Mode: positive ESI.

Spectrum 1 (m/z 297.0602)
+++ [>40%]: 105.034 [C7H5O+ (loss of C6H8O7)]
++ [10-40%]: 123.044 [C7H7O2+ (loss of C6H6O6)]
+ [<10%]: 88.040	91.036	101.063	105.009	118.047	127.037 [C6H7O3+ (loss of C7H6O5)]	133.017	145.028 [C9H5O2+ (loss of C4H8O6)]	163.037 [C9H7O3+ (loss of C4H6O5)]	168.128	173.030	177.102	195.063 [C10H11O4+ (loss of C3H2O4)]	207.026 [C10H7O5+ (loss of C3H6O3)]	215.030	217.032 [C8H9O7+ (loss of C5H4O)]	219.001	239.117	249.079	252.061	257.246	269.997	276.027	279.056	284.079	297.059 [C13H13O8+ precursor]
Tentative composition C13H13O8+. (p = 0.58). Retention time: 0.4 min.

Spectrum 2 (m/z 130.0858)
+++ [>40%]: 84.080 [C5H10N+ (loss of CH2O2)]	130.087 [C6H12NO2+ precursor]
++ [10-40%]: 84.043 [C4H6NO+ (loss of C2H6O)]	85.032	123.111
+ [<10%]: 83.050 [C5H7O+ (loss of CH5NO)]	85.065 [C5H9O+ (loss of CH3NO)]	101.069
Composition C6H12NO2+; not identified further. Class: Carboxylic acids and derivatives. This scan alone may not settle the call. (p = 0.98). Retention time: 0.4 min.
Ranked candidates: 2-amino-6-hydroxyhexanoic acid, NC(CCCCO)C(=O)O as [M+H-H2O]+ 30%; 3-amino-6-methyloxan-2-one, CC1CCC(N)C(=O)O1 as [M+H]+ 3%; something else 67%

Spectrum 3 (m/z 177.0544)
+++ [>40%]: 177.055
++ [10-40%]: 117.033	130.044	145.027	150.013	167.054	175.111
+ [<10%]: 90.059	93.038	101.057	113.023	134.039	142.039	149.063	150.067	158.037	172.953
Ion C10H9O3+, likely [M+H]+ of C10H8O3; structure open. Retention time: 0.4 min.

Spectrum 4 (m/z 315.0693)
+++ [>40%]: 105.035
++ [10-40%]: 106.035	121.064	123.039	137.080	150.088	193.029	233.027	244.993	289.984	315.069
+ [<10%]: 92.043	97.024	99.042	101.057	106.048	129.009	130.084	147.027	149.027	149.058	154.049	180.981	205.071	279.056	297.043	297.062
Tentative composition C14H11N4O5+. This scan alone may not settle the call. Retention time: 0.4 min.

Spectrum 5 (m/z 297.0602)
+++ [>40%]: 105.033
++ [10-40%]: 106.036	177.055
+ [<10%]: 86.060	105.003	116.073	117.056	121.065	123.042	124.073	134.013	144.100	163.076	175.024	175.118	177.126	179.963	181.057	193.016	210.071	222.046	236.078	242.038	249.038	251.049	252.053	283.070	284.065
Candidate ion formulas, none certain: C10H13F3N2O3P+, score 0.11. Retention time: 0.4 min.

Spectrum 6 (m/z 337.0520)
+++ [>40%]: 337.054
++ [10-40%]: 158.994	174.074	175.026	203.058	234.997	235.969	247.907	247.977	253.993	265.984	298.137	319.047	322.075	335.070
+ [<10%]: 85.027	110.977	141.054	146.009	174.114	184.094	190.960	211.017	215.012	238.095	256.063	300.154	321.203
Composition C13H14NaO9+; not identified further. This ion alone may not settle the call. Some main peaks are unassigned, so the spectrum may be mixed. Retention time: 0.4 min.

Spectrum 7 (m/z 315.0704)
+++ [>40%]: 105.033 [C7H5O+]
++ [10-40%]: 101.023 [C4H5O3+]	123.044 [C7H7O2+ (loss of C7H4N4O3)]	129.018	315.072 [C14H11N4O5+ precursor]
+ [<10%]: 99.040	111.052	119.035	119.070	121.064	138.060	144.091	144.958	149.058	154.049	183.108	204.845	205.130	210.123	228.077 [C12H10N3O2+ (loss of C2HNO3)]	229.090	233.022	234.997	251.054 [C13H7N4O2+ (loss of CH2O2 + H2O)]	279.054	286.990	296.050	297.050
Tentative composition C14H11N4O5+. This scan alone may not settle the call. (p = 0.68). Retention time: 0.4 min.

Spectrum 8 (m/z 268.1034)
+++ [>40%]: 136.060	268.101 [C10H14N5O4+ precursor]
++ [10-40%]: 129.102	137.066	137.082 [C6H9N4+ (loss of C4H5NO4)]	165.071	195.020	231.208
+ [<10%]: 102.061	163.058	180.028	234.114	246.970
Ion C10H14N5O4+, likely [M+H]+ of C10H13N5O4; structure open. (p = 0.79). Retention time: 0.4 min.
Ranked candidates for C10H13N5O4 [M+H]+: Adenosine, Nc1ncnc2c1ncn2C1OC(CO)C(O)C1O 34%; 2-(6-aminopurin-9-yl)-5-methoxyoxolane-3,4-diol, COC1OC(n2cnc3c(N)ncnc32)C(O)C1O 7%; 2-(hydroxymethyl)-5-(2-imino-1H-purin-9-yl)oxolane-3,4-diol, N=c1nc2c(c[nH]1)ncn2C1OC(CO)C(O)C1O 3%; something else 56%

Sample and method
Sample origin: Citrus sinensis
Acquired on: maXis 4G
Study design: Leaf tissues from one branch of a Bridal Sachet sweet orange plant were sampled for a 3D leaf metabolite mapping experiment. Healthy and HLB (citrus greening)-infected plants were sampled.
Extract: ethanol (100%)
Material: leaf
Data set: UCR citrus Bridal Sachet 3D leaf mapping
Tags: citrus, orange, HLB, greening, leaf
